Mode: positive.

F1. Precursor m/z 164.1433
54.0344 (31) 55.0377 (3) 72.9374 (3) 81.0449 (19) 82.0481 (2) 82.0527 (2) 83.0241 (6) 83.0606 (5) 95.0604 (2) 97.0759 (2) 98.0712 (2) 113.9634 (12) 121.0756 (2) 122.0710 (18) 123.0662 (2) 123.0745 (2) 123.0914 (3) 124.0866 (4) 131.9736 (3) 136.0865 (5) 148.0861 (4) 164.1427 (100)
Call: Reads as inorganic or metal-containing ion. A better scan would help confirm this. Confidence 0.78. RT 0.8 min.

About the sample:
Species: Euphorbiaceae
Acquired on: Q-Exactive Plus
Preparation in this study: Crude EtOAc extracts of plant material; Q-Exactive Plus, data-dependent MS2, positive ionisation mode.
Method: Q-Exactive Plus, ddMS2, positive mode
Extract: ethyl acetate
Setting: New Caledonia
Material: plant crude extract
Data set: New Caledonian Euphorbiaceae part1
